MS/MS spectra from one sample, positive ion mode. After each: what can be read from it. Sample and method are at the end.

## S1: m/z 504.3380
(87.0443, 13.7) = C4H7O2+; (89.0598, 100.0) = C4H9O2+; (103.0391, 24.9) = C4H7O3+; (131.0493, 33.1) = C9H7O+; (133.0861, 77.9) = C6H13O3+; (163.0753, 13.5) = C10H11O2+; (177.1120, 24.2) = C8H17O4+; (181.0501, 18.3) = C9H9O4+; (267.1552, 15.6); (318.1415, 23.1) = C10H24NO10+ loss of C12H26O
Annotation: Best ion formula, uncertain: C22H50NO11+. Class: Organooxygen compounds. Estimated probability 0.82. It comes off at 1.9 min.

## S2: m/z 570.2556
(159.0807, 2.1); (174.0675, 1.2); (175.0754, 1.1); (181.0496, 1.8); (189.0911, 10.6) = C12H13O2+; (190.0945, 1.4); (191.1068, 1.4); (201.0911, 3.2); (219.1019, 100.0) = C13H15O3+; (220.1052, 13.4)
Annotation: [M+NH4]+ of C27H36O12; a weak lead is 5'-Methoxyisolariciresinol 3alpha-O-beta-glucopyranoside, COc1cc2c(cc1O)C(c1cc(OC)c(O)c(OC)c1)C(COC1OC(CO)C(O)C(O)C1O)C(CO)C2 or something close to it. Class: Lignan glycosides. Estimated probability 0.53. It comes off at 2.0 min.
Structure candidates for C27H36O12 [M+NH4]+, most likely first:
- 18% 5'-Methoxyisolariciresinol 3alpha-O-beta-glucopyranoside, COc1cc2c(cc1O)C(c1cc(OC)c(O)c(OC)c1)C(COC1OC(CO)C(O)C(O)C1O)C(CO)C2
- 13% Lyoniside, COc1cc(C2c3c(cc(OC)c(O)c3OC)CC(CO)C2COC2OCC(O)C(O)C2O)cc(OC)c1O
- 69% something else

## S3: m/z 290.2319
(86.0602, 28.1); (99.0442, 44.0) = C5H7O2+ loss of C10H25NO2; (109.0650, 23.1) = C7H9O+ loss of C8H23NO3; (123.0805, 39.9); (127.1120, 24.7) = C8H15O+ loss of C7H17NO3; (141.0909, 25.1) = C8H13O2+ loss of C7H19NO2; (151.1120, 24.0) = C10H15O+ loss of C5H17NO3; (209.1539, 100.0) = C13H21O2+ loss of C2H11NO2; (227.1640, 23.6) = C13H23O3+ loss of C2H9NO; (255.1221, 26.4)
Annotation: Best ion formula, uncertain: C15H32NO4+. Estimated probability 0.81. It comes off at 2.0 min.

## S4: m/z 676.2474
(125.0601, 2.8); (127.0390, 2.1); (151.0392, 100.0) = C8H7O3+; (152.0424, 9.3); (153.0548, 4.1) = C8H9O3+; (169.0497, 16.2) = C8H9O4+; (185.0810, 19.2) = C9H13O4+; (295.0809, 7.4) = C14H15O7+; (313.0911, 7.6) = C14H17O8+; (314.0947, 2.1)
Annotation: Likely formula C29H38O17 ([M+NH4]+, ion C29H42NO17+). Estimated probability 0.89. It comes off at 2.0 min.

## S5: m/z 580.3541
(73.0287, 6.3) = C3H5O2+; (73.0651, 4.7) = C4H9O+; (87.0442, 100.0) = C4H7O2+; (89.0598, 41.0) = C4H9O2+; (95.0493, 4.8) = C6H7O+; (113.0598, 22.3) = C6H9O2+; (131.0704, 10.8) = C6H11O3+; (133.0861, 23.5) = C6H13O3+; (167.0704, 4.2) = C9H11O3+; (177.1123, 5.8) = C8H17O4+
Annotation: Best ion formula, uncertain: C24H54NO14+. Estimated probability 0.66. It comes off at 2.0 min.
Structure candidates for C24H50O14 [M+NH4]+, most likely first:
- 20% OCCOCCOCCOCCOCCOCCOCCOCCOCCOCCOCCOCCOO
- 4% OCCOCCOCCOCCOCCOCCOOCCOCCOCCOCCOCCOCCO
- 76% something else

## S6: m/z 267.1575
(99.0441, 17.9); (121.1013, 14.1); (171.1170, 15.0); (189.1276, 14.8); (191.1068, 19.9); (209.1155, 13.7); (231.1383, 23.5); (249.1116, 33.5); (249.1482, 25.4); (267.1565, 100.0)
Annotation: Precursor loses H2O to 249.1482. By mass alone: 121.1013 C9H13+. It comes off at 2.0 min.

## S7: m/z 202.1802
(71.0859, 3.1); (107.0856, 4.6) = C8H11+ loss of C3H13NO2; (109.0649, 2.9); (121.1013, 2.0); (137.0599, 3.1); (143.1068, 100.0) = C8H15O2+ loss of C3H9N; (144.1102, 9.4); (149.0963, 5.2); (167.1068, 14.3); (202.1803, 15.8) = precursor
Annotation: Likely Hexanoylcholine, CCCCCC(=O)OCC[N+](C)(C)C (C11H24NO2, [M]+). Class: Organonitrogen compounds. Estimated probability 0.72. It comes off at 2.0 min.
Structure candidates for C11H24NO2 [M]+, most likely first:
- 72% Hexanoylcholine, CCCCCC(=O)OCC[N+](C)(C)C
- 28% something else

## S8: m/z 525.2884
(124.0394, 4.0); (137.0596, 2.3) = C8H9O2+; (140.0685, 2.5); (151.0392, 11.6) = C8H7O3+; (169.0499, 1.8) = C8H9O4+; (181.0497, 5.4) = C9H9O4+; (219.1022, 1.6) = C13H15O3+; (220.1057, 1.7); (268.0822, 2.9); (525.2887, 100.0) = precursor
Annotation: Likely formula C24H44O12 ([M+H]+, ion C24H45O12+). A better scan would help confirm this. Estimated probability 0.71. It comes off at 2.0 min.

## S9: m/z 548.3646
(87.0442, 19.1) = C4H7O2+; (89.0598, 100.0) = C4H9O2+; (103.0391, 17.6) = C4H7O3+; (133.0861, 77.3) = C6H13O3+; (167.0707, 7.9) = C9H11O3+; (177.1124, 22.1) = C8H17O4+; (181.0499, 23.5) = C9H9O4+; (203.0702, 9.6) = C12H11O3+; (447.3476, 3.8); (503.3079, 6.8) = C22H47O12+ loss of C2H7N
Annotation: Likely formula C24H50O12 ([M+NH4]+, ion C24H54NO12+). Class: Organooxygen compounds. Estimated probability 0.89. It comes off at 2.0 min.

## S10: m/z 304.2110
(99.0442, 100.0) = C5H7O2+; (107.0856, 33.3) = C8H11+ loss of C7H19NO5; (123.0804, 22.2); (125.0963, 68.0) = C8H13O+ loss of C7H17NO4; (137.0599, 30.2) = C8H9O2+ loss of C7H21NO3; (143.1068, 24.8) = C8H15O2+ loss of C7H15NO3; (151.0392, 22.7) = C8H7O3+ loss of C7H23NO2; (223.1334, 33.6) = C13H19O3+ loss of C2H11NO2; (241.1433, 29.5) = C13H21O4+ loss of C2H9NO; (251.1279, 31.8)
Annotation: Likely formula C15H26O5 ([M+NH4]+, ion C15H30NO5+). This ion alone may not settle the call. Estimated probability 0.71. It comes off at 2.0 min.

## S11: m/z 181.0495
(65.0390, 8.2) = C5H5+ loss of C4H4O4; (79.0545, 6.6) = C6H7+ loss of C3H2O4; (85.0286, 7.1) = C4H5O2+ loss of C5H4O2; (93.0700, 9.1) = C7H9+ loss of C2O4; (107.0856, 9.0); (121.1012, 14.9); (135.0805, 12.7); (163.0756, 7.4); (171.0654, 18.3); (181.0497, 100.0) = precursor
Annotation: The ion is C9H9O4+. May be an in-source fragment. Estimated probability 1.00. It comes off at 2.0 min.

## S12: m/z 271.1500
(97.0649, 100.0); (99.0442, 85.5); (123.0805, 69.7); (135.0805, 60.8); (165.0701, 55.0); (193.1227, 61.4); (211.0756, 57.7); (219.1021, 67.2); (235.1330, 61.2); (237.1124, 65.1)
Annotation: Ranked ion formulas (unconfirmed): C9H23N2O7+ 0.09. It comes off at 2.0 min.

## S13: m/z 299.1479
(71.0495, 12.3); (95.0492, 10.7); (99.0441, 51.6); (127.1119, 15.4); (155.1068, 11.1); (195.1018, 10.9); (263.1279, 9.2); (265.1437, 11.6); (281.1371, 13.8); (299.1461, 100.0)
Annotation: Precursor loses H2O to 281.1371, 2 H2O to 263.1279. Ranked ion formulas (unconfirmed): C15H23O6+ 0.87. The first would be C15H22O6 as [M+H]+. Assuming C15H23O6+: fragment formulas: 281.1371 C15H21O5+, 263.1279 C15H19O4+, 195.1018 C11H15O3+, 155.1068 C9H15O2+, 127.1119 C8H15O+, 99.0441 C5H7O2+, 95.0492 C6H7O+, 71.0495 C4H7O+. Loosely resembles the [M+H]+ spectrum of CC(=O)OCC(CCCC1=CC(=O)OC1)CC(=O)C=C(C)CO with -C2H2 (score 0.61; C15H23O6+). It comes off at 2.0 min.

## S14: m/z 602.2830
(163.0756, 19.3) = C10H11O2+; (167.0705, 100.0) = C9H11O3+; (168.0738, 8.9); (181.0858, 7.0) = C10H13O3+; (193.0862, 26.3) = C11H13O3+; (249.1122, 8.0) = C14H17O4+; (250.1156, 7.4); (355.1547, 10.8); (387.1813, 7.0); (405.1913, 15.4) = C22H29O7+ loss of C6H15NO6
Annotation: [M+NH4]+ of C28H40O13; a weak lead is COc1cc(CC(CO)C(COC2OC(CO)C(O)C(O)C2O)Cc2cc(OC)c(O)c(OC)c2)cc(OC)c1O or something close to it. Class: Lignan glycosides. Estimated probability 0.51. It comes off at 2.0 min.
Structure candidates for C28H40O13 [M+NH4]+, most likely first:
- 23% COc1cc(CC(CO)C(COC2OC(CO)C(O)C(O)C2O)Cc2cc(OC)c(O)c(OC)c2)cc(OC)c1O
- 4% COCC(Cc1cc(OC)c(O)c(OC)c1)C(COC1OC(CO)C(O)C(O)C1O)Cc1cc(O)c(O)c(OC)c1
- 3% COc1cc(CC(CO)C(CO)Cc2cc(OC)c(OC3OC(CO)C(O)C(O)C3O)c(OC)c2)cc(OC)c1O
- 70% something else

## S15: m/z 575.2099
(89.0599, 5.5) = C4H9O2+; (131.0491, 10.3) = C9H7O+; (133.0859, 3.6) = C6H13O3+; (163.0756, 8.6) = C10H11O2+; (167.0706, 8.1) = C9H11O3+; (181.0502, 8.6) = C9H9O4+; (249.1130, 3.7) = C14H17O4+; (291.1198, 7.1) = C14H20NaO5+; (307.1512, 8.6) = C15H24NaO5+; (575.2107, 100.0) = precursor
Annotation: [M+Na]+ of C27H36O12; a weak lead is Lyoniside, COc1cc(C2c3c(cc(OC)c(O)c3OC)CC(CO)C2COC2OCC(O)C(O)C2O)cc(OC)c1O or something close to it. Estimated probability 0.55. It comes off at 2.0 min.
Structure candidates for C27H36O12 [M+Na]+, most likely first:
- 18% Lyoniside, COc1cc(C2c3c(cc(OC)c(O)c3OC)CC(CO)C2COC2OCC(O)C(O)C2O)cc(OC)c1O
- 5% COc1cc(C2c3c(cc(OC)c(OC4OCC(O)C(O)C4O)c3OC)CC(CO)C2CO)cc(OC)c1O
- 77% something else

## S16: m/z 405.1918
(99.0441, 12.1) = C5H7O2+; (121.1013, 13.3) = C9H13+; (123.0806, 13.5); (163.0756, 20.9) = C10H11O2+; (167.0706, 100.0) = C9H11O3+; (181.0498, 13.2) = C9H9O4+; (191.1436, 12.1) = C13H19O+; (193.0863, 24.1) = C11H13O3+; (227.1644, 18.2) = C13H23O3+ loss of C9H6O4; (405.1927, 13.5) = precursor
Annotation: The ion is C22H29O7+. A better scan would help confirm this. Estimated probability 0.97. It comes off at 2.0 min.

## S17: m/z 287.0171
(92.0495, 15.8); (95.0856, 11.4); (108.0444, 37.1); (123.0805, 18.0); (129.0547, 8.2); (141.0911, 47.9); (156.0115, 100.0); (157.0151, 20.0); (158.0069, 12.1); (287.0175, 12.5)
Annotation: No annotation. It comes off at 2.1 min.

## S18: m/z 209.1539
(71.0495, 50.3) = C4H7O+ loss of C9H14O; (93.0700, 38.2) = C7H9+ loss of C6H12O2; (99.0441, 57.7) = C5H7O2+ loss of C8H14; (99.0805, 43.3) = C6H11O+ loss of C7H10O; (121.0649, 43.8) = C8H9O+ loss of C5H12O; (123.0805, 100.0); (133.1013, 45.5) = C10H13+ loss of C3H8O2; (149.0600, 65.4); (151.1120, 94.7) = C10H15O+ loss of C3H6O; (177.0548, 42.0)
Annotation: Likely formula C13H20O2 ([M+H]+, ion C13H21O2+). Estimated probability 0.77. It comes off at 2.1 min.
Structure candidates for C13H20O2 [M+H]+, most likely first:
- 12% CC(=O)C=CC12OC1(C)CCCC2(C)C
- 9% 3,5,5-trimethyl-4-(3-oxobutyl)cyclohex-2-en-1-one, CC(=O)CCC1C(C)=CC(=O)CC1(C)C
- 79% something else

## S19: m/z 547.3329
(73.0286, 9.3) = C3H5O2+; (87.0442, 12.2) = C4H7O2+; (89.0598, 100.0) = C4H9O2+; (99.0441, 60.7) = C5H7O2+; (117.0547, 9.7) = C5H9O3+; (133.0860, 57.9) = C6H13O3+; (177.1123, 10.2) = C8H17O4+; (181.0497, 24.2) = C9H9O4+; (185.0815, 5.3) = C9H13O4+; (202.1077, 11.7)
Annotation: Likely dodecaethylene glycol, OCCOCCOCCOCCOCCOCCOCCOCCOCCOCCOCCOCCO (C24H50O13, [M+H]+). Estimated probability 0.75. It comes off at 2.1 min.
Structure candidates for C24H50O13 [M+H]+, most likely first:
- 75% dodecaethylene glycol, OCCOCCOCCOCCOCCOCCOCCOCCOCCOCCOCCOCCO
- 25% something else

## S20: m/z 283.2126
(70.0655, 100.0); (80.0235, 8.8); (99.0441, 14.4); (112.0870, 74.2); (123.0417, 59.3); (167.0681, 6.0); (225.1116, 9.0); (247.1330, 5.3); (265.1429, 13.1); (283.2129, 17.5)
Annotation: By mass alone: 80.0235 C3H2N3+, 70.0655 C4H8N+. Often a marker: 70.0655 (proline immonium); isomers are possible. It comes off at 2.1 min.

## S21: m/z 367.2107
(87.0442, 6.8) = C4H7O2+; (89.0597, 4.2) = C4H9O2+; (99.0440, 4.8) = C5H7O2+; (109.0649, 2.7) = C7H9O+; (235.0942, 3.1); (251.0891, 3.2); (309.1664, 2.3); (349.1622, 2.8); (349.2000, 4.9) = C20H29O5+ loss of H2O; (367.2099, 100.0) = precursor
Annotation: Likely formula C20H30O6 ([M+H]+, ion C20H31O6+). A better scan would help confirm this. Estimated probability 0.75. It comes off at 2.1 min.

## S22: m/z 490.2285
(59.0496, 16.2) = C3H7O+; (85.0285, 62.8) = C4H5O2+; (89.0598, 20.0) = C4H9O2+; (99.0441, 10.6) = C5H7O2+; (103.0390, 80.9) = C4H7O3+; (103.0754, 17.3) = C5H11O2+; (127.0391, 100.0) = C6H7O3+; (133.0859, 10.8) = C6H13O3+; (145.0497, 69.5) = C6H9O4+; (163.0603, 53.2) = C6H11O5+
Annotation: [M+NH4]+ of C22H32O11; a weak lead is CC(CCc1ccc(O)cc1)OC1OC(COC(=O)CC(C)(O)CC(=O)O)C(O)C(O)C1O or something close to it. Estimated probability 0.51. It comes off at 2.1 min.
Structure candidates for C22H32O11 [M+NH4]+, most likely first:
- 24% CC(CCc1ccc(O)cc1)OC1OC(COC(=O)CC(C)(O)CC(=O)O)C(O)C(O)C1O
- 76% something else

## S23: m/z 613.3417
(167.0704, 100.0) = C9H11O3+; (181.0497, 76.8) = C9H9O4+; (233.0810, 39.7) = C13H13O4+; (235.0969, 24.7) = C13H15O4+; (249.1125, 18.4) = C14H17O4+; (251.0921, 15.7) = C13H15O5+; (267.1558, 18.2); (369.2266, 26.0); (417.1552, 62.0); (613.3414, 93.3) = precursor
Annotation: Tentatively HO-PEG13-OH, OCCOCCOCCOCCOCCOCCOCCOCCOCCOCCOCCOCCOCCO (C26H54O14, [M+Na]+). This ion alone may not settle the call. Estimated probability 0.67. It comes off at 2.1 min.

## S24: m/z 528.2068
(137.0599, 4.4) = C8H9O2+; (151.0392, 4.1) = C8H7O3+; (155.0709, 4.1) = C8H11O3+; (181.0497, 100.0) = C9H9O4+; (182.0532, 10.6); (199.0600, 9.9) = C9H11O5+; (267.1566, 43.0); (285.1305, 6.8); (325.0924, 7.1) = C15H17O8+; (343.1033, 5.9) = C15H19O9+ loss of C9H15NO3
Annotation: Best ion formula, uncertain: C24H34NO12+. This ion alone may not settle the call. Estimated probability 0.76. It comes off at 2.1 min.

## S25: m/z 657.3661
(89.0599, 2.5) = C4H9O2+; (137.0599, 2.7) = C8H9O2+; (140.0687, 2.3); (151.0400, 2.1) = C8H7O3+; (167.0720, 2.2); (181.0495, 10.4) = C9H9O4+; (280.2739, 2.0); (285.1313, 3.0); (644.8742, 2.1); (657.3674, 100.0) = precursor
Annotation: Likely HO-PEG14-OH, OCCOCCOCCOCCOCCOCCOCCOCCOCCOCCOCCOCCOCCOCCO (C28H58O15, [M+Na]+). A better scan would help confirm this. Estimated probability 0.72. It comes off at 2.2 min.
Structure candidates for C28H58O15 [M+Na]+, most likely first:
- 72% HO-PEG14-OH, OCCOCCOCCOCCOCCOCCOCCOCCOCCOCCOCCOCCOCCOCCO
- 28% something else

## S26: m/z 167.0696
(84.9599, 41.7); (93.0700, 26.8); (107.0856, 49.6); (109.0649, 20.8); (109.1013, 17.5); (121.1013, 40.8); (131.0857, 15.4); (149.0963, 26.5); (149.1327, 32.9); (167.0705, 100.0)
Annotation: Precursor loses C2H2O3 to 93.0700. By mass alone: 107.0856 C8H11+, 93.0700 C7H9+. It comes off at 2.2 min.

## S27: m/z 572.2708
(131.0493, 4.5) = C9H7O+; (161.0599, 5.9) = C10H9O2+; (163.0756, 19.8) = C10H11O2+; (167.0705, 100.0) = C9H11O3+; (168.0737, 8.7); (181.0861, 10.2) = C10H13O3+; (193.0861, 25.6) = C11H13O3+; (355.1546, 10.4); (387.1808, 7.1); (405.1913, 14.7) = C22H29O7+ loss of C5H13NO5
Annotation: [M+NH4]+ of C27H38O12; a weak lead is Ssioriside, COc1cc(CC(CO)C(COC2OCC(O)C(O)C2O)Cc2cc(OC)c(O)c(OC)c2)cc(OC)c1O or something close to it. Class: Lignan glycosides. Estimated probability 0.69. It comes off at 2.2 min.
Structure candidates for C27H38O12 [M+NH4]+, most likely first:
- 69% Ssioriside, COc1cc(CC(CO)C(COC2OCC(O)C(O)C2O)Cc2cc(OC)c(O)c(OC)c2)cc(OC)c1O
- 31% something else

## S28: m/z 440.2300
(107.0491, 4.8) = C7H7O+; (131.0490, 4.8) = C9H7O+; (151.0755, 4.9) = C9H11O2+; (161.0599, 7.9) = C10H9O2+; (163.0755, 18.8) = C10H11O2+; (167.0704, 100.0) = C9H11O3+; (168.0738, 9.9); (181.0861, 5.9) = C10H13O3+; (193.0861, 22.7) = C11H13O3+; (355.1561, 5.3) = C21H23O5+ loss of CH11NO3
Annotation: Tentatively 5,5'-Dimethoxysecoisolariciresinol, COc1cc(CC(CO)C(CO)Cc2cc(OC)c(O)c(OC)c2)cc(OC)c1O (C22H30O8, [M+NH4]+). Class: Dibenzylbutane lignans. Estimated probability 0.53. It comes off at 2.2 min.
Structure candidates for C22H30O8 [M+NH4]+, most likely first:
- 53% 5,5'-Dimethoxysecoisolariciresinol, COc1cc(CC(CO)C(CO)Cc2cc(OC)c(O)c(OC)c2)cc(OC)c1O
- 47% something else

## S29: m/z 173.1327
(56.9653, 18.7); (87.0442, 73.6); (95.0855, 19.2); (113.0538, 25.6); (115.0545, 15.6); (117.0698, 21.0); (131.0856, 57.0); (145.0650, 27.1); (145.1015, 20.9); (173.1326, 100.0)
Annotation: The ion is C13H17+. It comes off at 2.2 min.

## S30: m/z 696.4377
(87.0442, 16.5) = C4H7O2+; (89.0598, 100.0) = C4H9O2+; (90.0630, 4.0); (117.0911, 2.2); (131.0705, 4.1) = C6H11O3+; (133.0861, 58.5) = C6H13O3+; (134.0893, 3.2); (175.0966, 2.8); (177.1124, 14.5) = C8H17O4+; (447.3466, 2.5)
Annotation: Likely HO-PEG15-OH, OCCOCCOCCOCCOCCOCCOCCOCCOCCOCCOCCOCCOCCOCCOCCO (C30H62O16, [M+NH4]+). Estimated probability 0.89. It comes off at 2.2 min.
Structure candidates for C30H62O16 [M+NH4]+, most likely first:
- 89% HO-PEG15-OH, OCCOCCOCCOCCOCCOCCOCCOCCOCCOCCOCCOCCOCCOCCOCCO
- 11% something else

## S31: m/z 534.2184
(57.0340, 36.6) = C3H5O+; (85.0285, 5.8) = C4H5O2+; (103.0389, 6.8) = C4H7O3+; (127.0391, 11.2) = C6H7O3+; (145.0497, 5.7) = C6H9O4+; (163.0604, 3.0); (181.0494, 3.3); (211.0967, 100.0) = C11H15O4+; (212.1001, 11.6); (267.1563, 4.4)
Annotation: Likely formula C23H32O13 ([M+NH4]+, ion C23H36NO13+). Estimated probability 0.89. It comes off at 2.2 min.

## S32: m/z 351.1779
(99.0441, 12.7) = C5H7O2+; (109.0649, 6.0) = C7H9O+; (125.0962, 8.1) = C8H13O+; (149.0965, 6.3) = C10H13O+; (167.1067, 6.2) = C10H15O2+ loss of C7H13NaO4; (183.1015, 7.8) = C10H15O3+ loss of C7H13NaO3; (195.1014, 5.9) = C11H15O3+ loss of C6H13NaO3; (293.1741, 7.1); (333.2060, 7.0); (351.1781, 100.0) = precursor
Annotation: Likely formula C17H28O6 ([M+Na]+, ion C17H28NaO6+). Estimated probability 0.90. It comes off at 2.2 min.

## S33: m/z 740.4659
(87.0442, 18.6) = C4H7O2+; (89.0598, 100.0) = C4H9O2+; (131.0706, 4.0) = C6H11O3+; (133.0861, 58.8) = C6H13O3+; (134.0898, 4.4); (167.0701, 5.4) = C9H11O3+; (177.1124, 14.7) = C8H17O4+; (181.0497, 37.0) = C9H9O4+; (182.0530, 11.6); (447.3457, 5.1)
Annotation: Likely HO-PEG16-OH, OCCOCCOCCOCCOCCOCCOCCOCCOCCOCCOCCOCCOCCOCCOCCOCCO (C32H66O17, [M+NH4]+). Class: Organooxygen compounds. Estimated probability 0.81. It comes off at 2.2 min.
Structure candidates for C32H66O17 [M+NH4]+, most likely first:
- 81% HO-PEG16-OH, OCCOCCOCCOCCOCCOCCOCCOCCOCCOCCOCCOCCOCCOCCOCCOCCO
- 19% something else

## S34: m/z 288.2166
(70.0655, 100.0) = C4H8N+; (99.0442, 78.9) = C5H7O2+ loss of C10H23NO2; (109.1013, 63.3) = C8H13+ loss of C7H17NO4; (125.0597, 61.2) = C7H9O2+ loss of C8H21NO2; (207.1381, 94.4) = C13H19O2+ loss of C2H11NO2; (210.1209, 72.5); (225.1483, 82.9) = C13H21O3+ loss of C2H9NO; (252.1314, 78.7); (269.1858, 96.4); (270.1417, 89.1)
Annotation: Best ion formula, uncertain: C15H30NO4+. Estimated probability 0.84. It comes off at 2.3 min.

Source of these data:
Organism or sample type: Homo sapiens
Instrument: Q Exactive
Sample metadata: material: arm skin swab; method: C18 reverse phase, positive ESI, Q Exactive; time: day 2; extract: ethanol-water (9:1)
